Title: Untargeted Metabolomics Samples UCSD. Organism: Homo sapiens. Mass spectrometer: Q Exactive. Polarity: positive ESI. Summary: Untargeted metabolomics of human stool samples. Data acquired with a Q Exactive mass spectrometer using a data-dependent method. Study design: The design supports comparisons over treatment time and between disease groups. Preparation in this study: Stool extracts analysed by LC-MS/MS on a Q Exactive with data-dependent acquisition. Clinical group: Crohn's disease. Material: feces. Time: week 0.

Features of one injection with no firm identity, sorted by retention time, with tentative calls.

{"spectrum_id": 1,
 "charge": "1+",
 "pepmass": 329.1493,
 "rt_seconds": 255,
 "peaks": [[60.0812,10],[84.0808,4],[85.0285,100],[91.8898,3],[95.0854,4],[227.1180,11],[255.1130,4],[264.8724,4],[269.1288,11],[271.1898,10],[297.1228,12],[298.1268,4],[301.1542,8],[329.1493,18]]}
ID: Best ion formula, uncertain: C18H21N2O4+.
Peak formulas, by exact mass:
  60.0812: C3H10N+
  84.0808: C5H10N+
  85.0285: C4H5O2+
  95.0854: C7H11+
  227.1180: C14H15N2O+
  269.1288: C16H17N2O2+
  297.1228: C17H17N2O3+
  301.1542: C17H21N2O3+
  329.1493: C18H21N2O4+ (precursor)

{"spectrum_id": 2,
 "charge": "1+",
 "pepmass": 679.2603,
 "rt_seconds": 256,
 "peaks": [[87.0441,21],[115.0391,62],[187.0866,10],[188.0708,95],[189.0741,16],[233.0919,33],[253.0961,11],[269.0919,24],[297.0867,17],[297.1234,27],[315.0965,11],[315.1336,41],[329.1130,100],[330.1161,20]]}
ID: Low-mass fragments fit 115.0391 C5H7O3+, 87.0441 C4H7O2+.

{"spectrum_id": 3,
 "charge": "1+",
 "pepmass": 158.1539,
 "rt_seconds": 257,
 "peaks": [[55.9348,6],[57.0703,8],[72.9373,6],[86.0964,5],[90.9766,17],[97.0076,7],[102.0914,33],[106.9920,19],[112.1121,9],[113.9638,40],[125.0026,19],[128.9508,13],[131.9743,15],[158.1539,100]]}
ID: Composition C9H20NO+; not identified further.

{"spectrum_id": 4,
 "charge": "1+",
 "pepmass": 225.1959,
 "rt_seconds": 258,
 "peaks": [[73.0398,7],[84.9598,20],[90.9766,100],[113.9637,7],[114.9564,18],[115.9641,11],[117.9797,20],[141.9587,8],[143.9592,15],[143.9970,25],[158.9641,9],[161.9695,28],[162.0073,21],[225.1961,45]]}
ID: Best ion formula, uncertain: C13H25N2O+. This spectrum alone may not be enough to confirm it. Some main peaks are unassigned, so the spectrum may be mixed.

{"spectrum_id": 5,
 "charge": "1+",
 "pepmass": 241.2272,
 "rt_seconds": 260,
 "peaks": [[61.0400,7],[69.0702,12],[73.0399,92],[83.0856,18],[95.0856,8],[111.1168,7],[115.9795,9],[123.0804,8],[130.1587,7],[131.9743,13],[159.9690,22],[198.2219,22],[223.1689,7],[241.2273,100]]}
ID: Best ion formula, uncertain: C14H29N2O+.
Peak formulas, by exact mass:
  69.0702: C5H9+
  73.0399: C2H5N2O+
  83.0856: C6H11+
  95.0856: C7H11+
  111.1168: C8H15+
  123.0804: C8H11O+
  130.1587: C8H20N+
  198.2219: C13H28N+
  241.2273: C14H29N2O+ (precursor)

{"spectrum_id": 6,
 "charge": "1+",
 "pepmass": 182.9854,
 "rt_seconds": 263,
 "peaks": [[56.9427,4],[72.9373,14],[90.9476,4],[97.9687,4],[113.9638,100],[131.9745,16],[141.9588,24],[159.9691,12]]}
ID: Likely inorganic or metal-containing ion.

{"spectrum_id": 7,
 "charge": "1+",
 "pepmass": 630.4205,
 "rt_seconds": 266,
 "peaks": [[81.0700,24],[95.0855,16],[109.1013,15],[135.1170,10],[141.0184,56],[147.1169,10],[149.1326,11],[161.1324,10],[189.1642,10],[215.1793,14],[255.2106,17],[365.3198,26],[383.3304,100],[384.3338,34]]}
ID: C33H60NO10+; most likely C33H56O10 as [M+NH4]+. No structure assigned. Class: Steroids and steroid derivatives.
Peak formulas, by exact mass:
  81.0700: C6H9+
  95.0855: C7H11+
  109.1013: C8H13+
  135.1170: C10H15+
  141.0184: C6H5O4+
  147.1169: C11H15+
  149.1326: C11H17+
  161.1324: C12H17+
  189.1642: C14H21+
  215.1793: C16H23+
  255.2106: C19H27+

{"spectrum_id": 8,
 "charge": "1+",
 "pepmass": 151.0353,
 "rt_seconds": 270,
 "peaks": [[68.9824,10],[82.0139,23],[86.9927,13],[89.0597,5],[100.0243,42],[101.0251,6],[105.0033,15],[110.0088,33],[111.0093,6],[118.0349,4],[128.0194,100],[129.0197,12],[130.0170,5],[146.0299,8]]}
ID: Probably not a sample metabolite as such: magnesium adduct ion, MgC5H7N2O2+.

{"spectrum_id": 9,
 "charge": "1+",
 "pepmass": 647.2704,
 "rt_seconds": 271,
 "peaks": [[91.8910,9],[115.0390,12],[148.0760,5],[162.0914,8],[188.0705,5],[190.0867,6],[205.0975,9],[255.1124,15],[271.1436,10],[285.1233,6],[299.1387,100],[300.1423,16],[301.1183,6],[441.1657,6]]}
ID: Low-mass fragments fit 115.0390 C5H7O3+.

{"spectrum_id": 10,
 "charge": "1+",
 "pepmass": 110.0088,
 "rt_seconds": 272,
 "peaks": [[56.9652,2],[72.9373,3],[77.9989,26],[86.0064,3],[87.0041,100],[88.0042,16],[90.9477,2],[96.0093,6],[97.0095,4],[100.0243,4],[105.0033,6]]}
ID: Probably not a sample metabolite as such: magnesium adduct ion, MgC3H4NO2+.

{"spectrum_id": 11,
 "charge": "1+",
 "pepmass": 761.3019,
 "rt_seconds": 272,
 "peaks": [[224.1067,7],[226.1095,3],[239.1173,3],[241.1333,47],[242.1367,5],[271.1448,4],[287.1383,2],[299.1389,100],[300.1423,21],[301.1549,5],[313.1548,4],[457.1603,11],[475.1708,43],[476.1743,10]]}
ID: C39H45N4O12+; most likely C39H44N4O12 as [M+H]+. No structure assigned. Class: Tetrapyrroles and derivatives.
Peak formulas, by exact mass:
  224.1067: C15H14NO+
  241.1333: C15H17N2O+
  299.1389: C17H19N2O3+
  301.1549: C17H21N2O3+
  313.1548: C18H21N2O3+
  457.1603: C23H25N2O8+
  475.1708: C23H27N2O9+
Ranked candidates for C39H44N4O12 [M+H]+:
  0.25 Bilirubin glucuronide, C=CC1=C(C)C(=Cc2[nH]c(Cc3[nH]c(C=C4NC(=O)C(C)=C4C=C)c(C)c3CCC(=O)O)c(CCC(=O)OC3OC(C(=O)O)C(O)C(O)C3O)c2C)NC1=O
  0.21 mono(glucosyluronic acid)bilirubin, C=CC1=C(C)C(=Cc2[nH]c(Cc3[nH]c(C=C4NC(=O)C(C)=C4C=C)c(C)c3CCC(=O)OC3OC(C(=O)O)C(O)C(O)C3O)c(CCC(=O)O)c2C)NC1=O
  0.06 C=CC1=C(C)C(=Cc2[nH]c(Cc3[nH]c(C=C4NC(=O)C(C)=C4C=C)c(C)c3CCC(=O)O)c(CCC(=O)OC3C(O)OC(C(=O)O)C(O)C3O)c2C)NC1=O
  0.48 none of these

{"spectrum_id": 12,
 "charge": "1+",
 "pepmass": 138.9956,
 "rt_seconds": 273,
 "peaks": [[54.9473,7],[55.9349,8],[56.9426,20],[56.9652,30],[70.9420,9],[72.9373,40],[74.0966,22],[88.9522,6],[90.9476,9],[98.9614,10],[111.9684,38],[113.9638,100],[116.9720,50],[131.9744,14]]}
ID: Likely inorganic or metal-containing ion.

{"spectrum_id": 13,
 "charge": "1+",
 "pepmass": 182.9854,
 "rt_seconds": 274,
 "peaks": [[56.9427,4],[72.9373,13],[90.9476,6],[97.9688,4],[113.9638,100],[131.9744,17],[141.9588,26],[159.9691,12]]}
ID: Likely inorganic or metal-containing ion.

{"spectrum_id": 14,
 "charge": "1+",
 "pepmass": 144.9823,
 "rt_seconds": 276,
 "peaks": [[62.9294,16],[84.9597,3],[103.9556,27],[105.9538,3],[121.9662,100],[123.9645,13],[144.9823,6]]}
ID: Likely inorganic or metal-containing ion.

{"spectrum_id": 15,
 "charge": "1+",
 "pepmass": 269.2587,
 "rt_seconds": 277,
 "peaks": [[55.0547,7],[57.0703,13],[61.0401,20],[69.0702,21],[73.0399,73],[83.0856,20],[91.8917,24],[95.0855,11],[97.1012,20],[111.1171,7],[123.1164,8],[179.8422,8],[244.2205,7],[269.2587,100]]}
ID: C16H33N2O+; most likely C16H32N2O as [M+H]+. No structure assigned.
Peak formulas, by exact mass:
  55.0547: C4H7+
  57.0703: C4H9+
  69.0702: C5H9+
  73.0399: C2H5N2O+
  83.0856: C6H11+
  95.0855: C7H11+
  97.1012: C7H13+
  111.1171: C8H15+
  123.1164: C9H15+
  269.2587: C16H33N2O+ (precursor)

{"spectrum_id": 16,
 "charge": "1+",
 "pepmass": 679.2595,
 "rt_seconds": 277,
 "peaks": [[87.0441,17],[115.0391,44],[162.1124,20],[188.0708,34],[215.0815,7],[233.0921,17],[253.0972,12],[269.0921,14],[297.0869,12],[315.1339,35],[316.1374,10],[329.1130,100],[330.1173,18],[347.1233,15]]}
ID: Low-mass fragments fit 162.1124 C7H16NO3+, 115.0391 C5H7O3+, 87.0441 C4H7O2+.

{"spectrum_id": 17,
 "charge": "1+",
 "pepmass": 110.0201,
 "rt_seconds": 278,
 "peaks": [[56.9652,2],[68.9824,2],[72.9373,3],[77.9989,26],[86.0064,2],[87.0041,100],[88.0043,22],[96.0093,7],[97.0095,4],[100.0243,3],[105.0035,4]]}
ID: Probably not a sample metabolite as such: magnesium adduct ion, MgC2H4N3O+.

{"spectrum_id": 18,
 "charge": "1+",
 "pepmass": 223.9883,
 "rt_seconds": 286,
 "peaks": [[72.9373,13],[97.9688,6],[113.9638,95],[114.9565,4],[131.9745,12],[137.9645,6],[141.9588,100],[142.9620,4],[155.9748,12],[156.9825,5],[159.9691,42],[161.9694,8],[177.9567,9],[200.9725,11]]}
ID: Likely inorganic or metal-containing ion.

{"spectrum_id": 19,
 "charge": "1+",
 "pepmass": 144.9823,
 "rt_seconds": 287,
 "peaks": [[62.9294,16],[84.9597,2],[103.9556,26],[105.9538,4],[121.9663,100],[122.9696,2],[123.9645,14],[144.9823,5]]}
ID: Likely inorganic or metal-containing ion.

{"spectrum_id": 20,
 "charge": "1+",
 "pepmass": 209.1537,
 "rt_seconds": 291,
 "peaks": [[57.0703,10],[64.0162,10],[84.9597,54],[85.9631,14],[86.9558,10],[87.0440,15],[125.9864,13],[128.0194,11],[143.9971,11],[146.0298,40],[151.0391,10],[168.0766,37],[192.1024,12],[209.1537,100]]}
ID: Best ion formula, uncertain: C13H21O2+. This spectrum alone may not be enough to confirm it. Some main peaks are unassigned, so the spectrum may be mixed.

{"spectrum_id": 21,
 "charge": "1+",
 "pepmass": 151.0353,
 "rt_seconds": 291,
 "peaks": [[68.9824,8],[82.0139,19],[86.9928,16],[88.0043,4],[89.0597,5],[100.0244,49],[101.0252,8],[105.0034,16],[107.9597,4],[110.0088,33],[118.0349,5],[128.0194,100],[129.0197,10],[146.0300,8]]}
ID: Probably not a sample metabolite as such: magnesium adduct ion, MgC5H7N2O2+.

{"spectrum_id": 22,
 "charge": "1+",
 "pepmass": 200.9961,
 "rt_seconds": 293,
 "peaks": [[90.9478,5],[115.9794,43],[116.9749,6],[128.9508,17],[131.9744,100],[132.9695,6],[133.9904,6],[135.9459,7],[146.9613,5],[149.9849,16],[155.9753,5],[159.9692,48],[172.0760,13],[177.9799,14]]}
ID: Likely inorganic or metal-containing ion.

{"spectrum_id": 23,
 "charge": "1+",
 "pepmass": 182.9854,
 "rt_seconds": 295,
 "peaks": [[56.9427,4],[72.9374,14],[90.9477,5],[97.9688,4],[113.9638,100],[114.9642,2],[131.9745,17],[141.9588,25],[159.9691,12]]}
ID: Likely inorganic or metal-containing ion.

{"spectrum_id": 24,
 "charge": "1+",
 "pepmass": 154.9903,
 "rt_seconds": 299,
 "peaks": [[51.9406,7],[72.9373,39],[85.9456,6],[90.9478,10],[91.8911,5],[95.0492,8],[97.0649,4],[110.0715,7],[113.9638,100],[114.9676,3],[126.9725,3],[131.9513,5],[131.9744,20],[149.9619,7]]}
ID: Likely inorganic or metal-containing ion.

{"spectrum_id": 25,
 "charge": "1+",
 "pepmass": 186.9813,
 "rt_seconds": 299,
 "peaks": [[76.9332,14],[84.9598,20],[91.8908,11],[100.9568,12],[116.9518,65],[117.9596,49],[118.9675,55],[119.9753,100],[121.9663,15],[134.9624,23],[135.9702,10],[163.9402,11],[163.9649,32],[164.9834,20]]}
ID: Likely inorganic or metal-containing ion.

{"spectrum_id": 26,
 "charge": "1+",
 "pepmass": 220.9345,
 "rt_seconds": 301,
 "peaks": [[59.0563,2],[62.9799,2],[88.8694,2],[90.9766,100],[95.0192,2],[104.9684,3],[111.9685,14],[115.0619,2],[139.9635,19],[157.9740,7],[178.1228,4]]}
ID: Likely inorganic or metal-containing ion.

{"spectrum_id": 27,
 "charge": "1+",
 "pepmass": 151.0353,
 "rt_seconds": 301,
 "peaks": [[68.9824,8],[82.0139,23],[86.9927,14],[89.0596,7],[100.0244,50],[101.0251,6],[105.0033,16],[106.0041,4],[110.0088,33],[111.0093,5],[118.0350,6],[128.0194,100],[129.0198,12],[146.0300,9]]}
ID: Probably not a sample metabolite as such: magnesium adduct ion, MgC5H7N2O2+.

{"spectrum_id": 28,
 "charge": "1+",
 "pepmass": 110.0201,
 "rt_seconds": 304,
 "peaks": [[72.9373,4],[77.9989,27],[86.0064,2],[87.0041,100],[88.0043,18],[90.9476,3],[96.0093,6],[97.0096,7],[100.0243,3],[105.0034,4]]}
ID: Probably not a sample metabolite as such: magnesium adduct ion, MgC2H4N3O+.

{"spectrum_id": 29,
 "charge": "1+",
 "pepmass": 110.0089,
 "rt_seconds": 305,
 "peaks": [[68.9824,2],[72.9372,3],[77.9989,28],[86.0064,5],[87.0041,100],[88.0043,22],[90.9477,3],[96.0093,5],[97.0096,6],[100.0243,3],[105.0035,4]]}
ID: Probably not a sample metabolite as such: magnesium adduct ion, MgC3H4NO2+.
